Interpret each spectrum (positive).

Scan(Id="F1", PrecursorMz=265.1543, mz_values=[120.0805, 72.0806, 70.0651, 84.0809, 89.9681], intensity_values=[100, 67, 35, 18, 11], assignment=["C8H10N+", "C4H10N+", "C4H8N+", "C5H10N+", ""])
Interpretation: Likely Valylphenylalanine, CC(C)C(N)C(=O)NC(Cc1ccccc1)C(=O)O or a close isomer (C14H20N2O3, [M+H]+). Likely class: Carboxylic acids and derivatives. Observed at 16.1 min. CE 50.
Possible structures for C14H20N2O3 [M+H]+ (probability): Valylphenylalanine, CC(C)C(N)C(=O)NC(Cc1ccccc1)C(=O)O, p=42% | other, p=58%

Scan(Id="F2", PrecursorMz=257.1857, mz_values=[98.0964, 98.0599, 70.0649, 84.0808, 126.0548, 257.1864, 223.1436, 191.0500, 211.1459], intensity_values=[100, 59, 33, 20, 11, 8, 7, 6, 5], assignment=["C6H12N+", "C5H8NO+", "C4H8N+", "C5H10N+", "C6H8NO2+", "C13H25N2O3+ (precursor)", "C12H19N2O2+ loss of CH6O", "", ""])
Interpretation: Ion formula probably C13H25N2O3+. The spectrum may be mixed. Observed at 16.1 min. CE 50.

Scan(Id="F3", PrecursorMz=526.2977, ChargeState="1+", mz_values=[110.0711, 84.0806, 231.1245, 223.1554, 266.1644, 398.2098, 313.2083, 131.8372, 127.1375, 59.9654], intensity_values=[100, 95, 71, 45, 27, 23, 21, 20, 19, 18], assignment=["C5H8N3+", "C5H10N+", "C12H15N4O+", "C11H19N4O+", "C17H20N3+", "", "C11H29N4O6+", "", "", ""])
Interpretation: Likely formula C23H39N7O7 ([M+H]+, ion C23H40N7O7+). Likely class: Polypeptides. A better scan would help confirm this. Observed at 16.1 min. CE 50.
Possible structures for C23H39N7O7 [M+H]+ (probability): CCC(C)C(NC(=O)C(Cc1cnc[nH]1)NC(=O)C(N)CCCCN)C(=O)NC(CCC(=O)O)C(=O)O (in silico), p=8% | CC(C)CC(NC(=O)C(Cc1cnc[nH]1)NC(=O)C(N)CCCCN)C(=O)NC(CCC(=O)O)C(=O)O (in silico), p=7% | other, p=85%

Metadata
Organism: Escherichia coli
Mass spectrometer: Thermo Orbitrap Exploris 240
Dose: 4x MIC
Material: culture supernatant
Time: 2 h
Strain: clinical isolate
Data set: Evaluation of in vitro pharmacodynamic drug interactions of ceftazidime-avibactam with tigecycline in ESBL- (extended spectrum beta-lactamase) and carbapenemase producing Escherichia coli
